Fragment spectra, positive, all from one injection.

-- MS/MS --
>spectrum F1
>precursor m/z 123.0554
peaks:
peak(78.0347, 26) [C5H4N+ loss of CH3NO]
peak(80.0504, 100) [C5H6N+ loss of HNCO]
peak(81.0529, 5)
peak(96.0448, 34) [C5H6NO+ loss of HCN]
peak(106.0289, 6) [C6H4NO+ loss of NH3]
peak(111.0318, 7)
peak(123.0553, 81) [C6H7N2O+ precursor]
-> [M+H]+ of C6H6N2O, probably Nicotinamide, NC(=O)c1cccnc1. Class: Pyridines and derivatives. A better scan would help confirm this. Elutes at 0.3 min.
Candidates for C6H6N2O [M+H]+, with the chance of each: Nicotinamide, NC(=O)c1cccnc1 89%; something else 11%

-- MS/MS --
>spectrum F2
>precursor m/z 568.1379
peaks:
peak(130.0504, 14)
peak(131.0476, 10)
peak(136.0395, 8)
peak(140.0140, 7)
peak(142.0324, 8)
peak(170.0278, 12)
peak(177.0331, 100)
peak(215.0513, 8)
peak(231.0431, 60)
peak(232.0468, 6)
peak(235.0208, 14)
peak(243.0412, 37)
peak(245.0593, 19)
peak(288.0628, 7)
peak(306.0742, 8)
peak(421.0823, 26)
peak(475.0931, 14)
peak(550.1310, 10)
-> Small ions: 130.0504 C5H8NO3+. Tentative formulas, best first: C27H26N3O9S+ (94% of fragment height). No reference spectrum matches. Elutes at 0.6 min.

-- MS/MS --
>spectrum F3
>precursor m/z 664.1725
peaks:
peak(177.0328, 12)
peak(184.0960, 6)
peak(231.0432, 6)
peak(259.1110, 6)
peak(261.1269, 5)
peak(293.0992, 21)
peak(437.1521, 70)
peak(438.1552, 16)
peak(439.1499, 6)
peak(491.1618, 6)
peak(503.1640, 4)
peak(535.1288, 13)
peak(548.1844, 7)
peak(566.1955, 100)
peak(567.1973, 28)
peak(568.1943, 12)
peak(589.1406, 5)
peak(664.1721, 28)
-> Precursor loses H3PO4 to 566.1955, C5H7NO3 to 535.1288. No formula scored well. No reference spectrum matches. Elutes at 0.6 min.

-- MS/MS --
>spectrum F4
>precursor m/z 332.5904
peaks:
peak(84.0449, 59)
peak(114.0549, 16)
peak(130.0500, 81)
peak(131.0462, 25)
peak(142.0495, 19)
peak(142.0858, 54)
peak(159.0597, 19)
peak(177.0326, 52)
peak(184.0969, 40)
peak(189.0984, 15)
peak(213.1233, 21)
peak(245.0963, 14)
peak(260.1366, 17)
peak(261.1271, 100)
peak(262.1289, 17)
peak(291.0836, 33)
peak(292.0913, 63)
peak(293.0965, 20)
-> Small ions: 130.0500 C5H8NO3+, 114.0549 C5H8NO2+, 84.0449 C4H6NO+. No formula scored well. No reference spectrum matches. Elutes at 0.7 min.

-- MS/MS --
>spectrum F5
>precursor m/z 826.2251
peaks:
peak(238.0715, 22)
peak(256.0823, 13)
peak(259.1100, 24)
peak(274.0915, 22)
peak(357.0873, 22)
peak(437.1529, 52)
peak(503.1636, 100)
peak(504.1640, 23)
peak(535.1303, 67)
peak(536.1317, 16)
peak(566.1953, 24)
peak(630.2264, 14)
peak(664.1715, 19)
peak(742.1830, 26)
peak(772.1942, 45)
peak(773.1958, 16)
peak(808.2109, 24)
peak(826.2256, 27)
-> Precursor loses 3 H2O to 772.1942, C6H10O5 to 664.1715. No formula scored well. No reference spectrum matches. Elutes at 0.7 min.

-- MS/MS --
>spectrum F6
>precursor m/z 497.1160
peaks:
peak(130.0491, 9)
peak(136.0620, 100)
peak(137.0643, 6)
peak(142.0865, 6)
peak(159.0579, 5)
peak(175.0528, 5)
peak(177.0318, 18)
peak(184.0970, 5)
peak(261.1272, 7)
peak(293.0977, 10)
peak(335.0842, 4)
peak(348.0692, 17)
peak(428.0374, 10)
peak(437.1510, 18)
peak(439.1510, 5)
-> Small ions: 142.0865 C7H12NO2+, 136.0620 C5H6N5+. No formula scored well. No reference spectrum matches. Elutes at 0.7 min.

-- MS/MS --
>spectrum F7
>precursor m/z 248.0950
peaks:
peak(79.0549, 14) [C6H7+]
peak(83.0503, 14)
peak(107.0494, 100) [C7H7O+]
peak(111.0446, 12) [C6H7O2+]
peak(125.0586, 7)
peak(135.0443, 21) [C8H7O2+]
peak(153.0535, 10)
-> Ion formula probably C10H18NO4S+. Elutes at 0.8 min.

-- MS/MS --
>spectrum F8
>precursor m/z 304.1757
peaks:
peak(85.0290, 39) [C4H5O2+]
peak(97.0658, 18) [C6H9O+]
peak(115.0754, 21) [C6H11O2+]
peak(125.0592, 100) [C7H9O2+]
peak(126.0620, 10)
peak(143.0714, 35) [C7H11O3+]
peak(144.1015, 20) [C7H14NO2+]
peak(227.0918, 30) [C11H15O5+ loss of C3H11NO]
peak(245.1015, 12) [C11H17O6+ loss of C3H9N]
peak(304.1751, 44) [C14H26NO6+ precursor]
-> A weak lead: CAR 7:1;O2, C14H25NO6, [M+H]+. Elutes at 1.1 min.

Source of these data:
Sample origin: Mus musculus
Mass spectrometer: impact
Preparation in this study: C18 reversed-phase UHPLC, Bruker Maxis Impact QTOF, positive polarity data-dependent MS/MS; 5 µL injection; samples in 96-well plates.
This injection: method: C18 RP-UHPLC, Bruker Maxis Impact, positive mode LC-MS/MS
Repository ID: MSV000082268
